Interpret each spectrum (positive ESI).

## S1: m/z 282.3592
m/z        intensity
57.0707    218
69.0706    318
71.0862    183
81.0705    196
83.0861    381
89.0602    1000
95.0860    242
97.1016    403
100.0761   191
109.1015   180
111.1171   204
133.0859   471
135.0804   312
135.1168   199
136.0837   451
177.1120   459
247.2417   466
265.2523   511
By mass alone: 81.0705 C6H9+, 71.0862 C5H11+, 69.0706 C5H9+, 57.0707 C4H9+. No formula scored well. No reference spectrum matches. CE 25.

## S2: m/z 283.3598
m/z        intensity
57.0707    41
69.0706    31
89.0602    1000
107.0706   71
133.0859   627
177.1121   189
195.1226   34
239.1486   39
No formula scored well. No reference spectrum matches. CE 25.

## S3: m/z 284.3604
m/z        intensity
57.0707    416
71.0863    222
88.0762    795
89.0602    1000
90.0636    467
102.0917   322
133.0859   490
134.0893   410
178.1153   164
By mass alone: 71.0863 C5H11+, 57.0707 C4H9+. No formula scored well. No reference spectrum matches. CE 25.

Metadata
Sample origin: Mus musculus
MS platform: Thermo Q Exactive Plus Orbitrap
Study design: Mice were orally gavaged weekly for 12 weeks with 50 nm nanoplastic or 500 nm microplastic polystyrene particles, or PBS as control. Liver lipidomics was used to assess changes in hepatic lipid metabolism after particle ingestion.
Sample metadata: material: liver; dose: 100 mg/kg body weight weekly; treatment: 500 nm polystyrene microplastic; time: 12 weeks; chromatography: None (Direct infusion)
Study: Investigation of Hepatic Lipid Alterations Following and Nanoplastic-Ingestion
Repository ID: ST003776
